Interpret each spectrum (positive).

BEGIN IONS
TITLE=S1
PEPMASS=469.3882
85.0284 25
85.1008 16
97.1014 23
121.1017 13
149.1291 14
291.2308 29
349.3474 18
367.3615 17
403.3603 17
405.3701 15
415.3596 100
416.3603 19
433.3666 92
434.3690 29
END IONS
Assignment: Best ion formula, uncertain: C28H53O5+. A better scan would help confirm this. RT 10.6 min.

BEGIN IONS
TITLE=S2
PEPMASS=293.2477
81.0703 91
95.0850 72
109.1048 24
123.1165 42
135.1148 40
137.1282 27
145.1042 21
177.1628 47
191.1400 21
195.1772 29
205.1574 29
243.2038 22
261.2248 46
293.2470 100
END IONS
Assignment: The ion is C19H33O2+. RT 10.9 min.

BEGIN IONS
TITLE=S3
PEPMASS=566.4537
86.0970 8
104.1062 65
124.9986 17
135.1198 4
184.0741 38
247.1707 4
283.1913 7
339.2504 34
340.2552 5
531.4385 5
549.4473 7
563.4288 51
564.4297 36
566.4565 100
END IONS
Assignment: Likely the lipid PC O-22:0 (C30H64NO6P, [M+H]+). RT 11.0 min.

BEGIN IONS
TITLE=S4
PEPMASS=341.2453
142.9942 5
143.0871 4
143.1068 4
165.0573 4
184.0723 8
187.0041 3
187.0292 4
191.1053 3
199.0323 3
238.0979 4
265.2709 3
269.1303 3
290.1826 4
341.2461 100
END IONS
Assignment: Low-mass fragments fit 143.1068 C8H15O2+. RT 11.3 min.

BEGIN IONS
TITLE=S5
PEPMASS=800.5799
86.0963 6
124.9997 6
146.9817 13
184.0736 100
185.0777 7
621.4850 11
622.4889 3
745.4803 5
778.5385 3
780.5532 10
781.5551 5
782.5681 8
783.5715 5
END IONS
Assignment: Best ion formula, uncertain: C44H83NO9P+. Class: Glycerophospholipids. RT 11.4 min.
Peak formulas, by exact mass: 86.0963 C5H12N+; 124.9997 C2H6O4P+; 184.0736 C5H15NO4P+; 621.4850 C34H70O7P+; 782.5681 C44H81NO8P+ loss of H2O

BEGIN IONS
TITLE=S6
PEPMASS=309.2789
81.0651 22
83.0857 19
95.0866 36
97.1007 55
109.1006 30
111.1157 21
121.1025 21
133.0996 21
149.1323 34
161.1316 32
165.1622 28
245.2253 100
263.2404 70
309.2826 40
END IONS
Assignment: The ion is C20H37O2+. RT 11.9 min.

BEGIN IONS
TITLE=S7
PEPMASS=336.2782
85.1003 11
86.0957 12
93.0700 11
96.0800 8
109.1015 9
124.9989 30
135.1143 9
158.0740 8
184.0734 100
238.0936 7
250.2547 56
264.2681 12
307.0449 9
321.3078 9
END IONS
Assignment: Low-mass fragments fit 109.1015 C8H13+, 93.0700 C7H9+. RT 12.1 min.

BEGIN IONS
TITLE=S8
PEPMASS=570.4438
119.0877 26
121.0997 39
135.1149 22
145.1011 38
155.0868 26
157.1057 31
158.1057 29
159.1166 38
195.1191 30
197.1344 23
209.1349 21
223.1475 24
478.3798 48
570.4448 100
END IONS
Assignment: Low-mass fragments fit 159.1166 C12H15+, 145.1011 C11H13+. RT 12.4 min.

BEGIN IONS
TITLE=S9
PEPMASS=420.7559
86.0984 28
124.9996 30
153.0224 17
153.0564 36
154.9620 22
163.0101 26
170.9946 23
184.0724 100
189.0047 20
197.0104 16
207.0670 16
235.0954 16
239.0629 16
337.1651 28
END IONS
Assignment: No annotation. RT 12.6 min.

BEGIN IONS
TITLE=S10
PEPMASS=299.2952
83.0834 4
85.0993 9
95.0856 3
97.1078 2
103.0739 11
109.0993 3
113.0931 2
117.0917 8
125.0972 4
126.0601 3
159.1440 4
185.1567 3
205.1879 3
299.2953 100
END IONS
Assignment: Ion C19H39O2+, likely [M+H]+ of C19H38O2; structure open. RT 12.7 min.

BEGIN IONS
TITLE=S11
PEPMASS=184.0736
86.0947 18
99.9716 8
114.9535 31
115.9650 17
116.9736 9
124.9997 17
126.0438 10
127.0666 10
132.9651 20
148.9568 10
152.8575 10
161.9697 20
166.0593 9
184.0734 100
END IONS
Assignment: The ion is C5H15NO4P+. Possibly formed in the source. RT 12.9 min.

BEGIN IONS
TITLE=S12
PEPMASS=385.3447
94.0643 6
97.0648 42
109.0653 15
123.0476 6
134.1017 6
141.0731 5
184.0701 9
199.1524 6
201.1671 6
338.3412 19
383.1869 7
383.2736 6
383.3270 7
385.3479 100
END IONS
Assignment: Low-mass fragments fit 109.0653 C7H9O+, 97.0648 C6H9O+. RT 13.1 min.

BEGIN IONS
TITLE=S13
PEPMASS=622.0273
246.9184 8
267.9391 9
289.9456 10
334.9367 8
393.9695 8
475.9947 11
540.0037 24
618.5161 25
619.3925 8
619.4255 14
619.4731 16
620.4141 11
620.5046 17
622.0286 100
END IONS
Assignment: Unassigned. RT 13.2 min.

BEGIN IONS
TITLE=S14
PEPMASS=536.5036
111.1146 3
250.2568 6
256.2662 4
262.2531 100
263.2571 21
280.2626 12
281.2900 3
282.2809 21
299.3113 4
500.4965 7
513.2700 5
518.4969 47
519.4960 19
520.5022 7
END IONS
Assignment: Ion C34H66NO3+, likely [M+H]+ of C34H65NO3; structure open. A better scan would help confirm this. RT 13.2 min.
Peak formulas, by exact mass: 262.2531 C18H32N+; 280.2626 C18H34NO+

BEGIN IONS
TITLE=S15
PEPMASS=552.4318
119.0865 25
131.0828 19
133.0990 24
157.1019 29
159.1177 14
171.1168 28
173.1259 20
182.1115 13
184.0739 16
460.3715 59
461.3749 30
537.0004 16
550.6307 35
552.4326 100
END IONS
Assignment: Low-mass fragments fit 171.1168 C13H15+. RT 13.8 min.

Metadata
Organism: Homo sapiens
Instrument: maXis 4G
Preparation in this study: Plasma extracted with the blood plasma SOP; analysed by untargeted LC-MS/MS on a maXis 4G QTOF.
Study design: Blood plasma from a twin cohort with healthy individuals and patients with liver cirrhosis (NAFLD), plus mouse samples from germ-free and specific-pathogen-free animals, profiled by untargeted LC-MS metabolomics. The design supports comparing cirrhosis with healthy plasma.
Material: blood plasma
Clinical group: healthy
Project: Nobel twin study blood plasma
Keywords: blood, serum, twins, NAFLD, Cirrhosis
MassIVE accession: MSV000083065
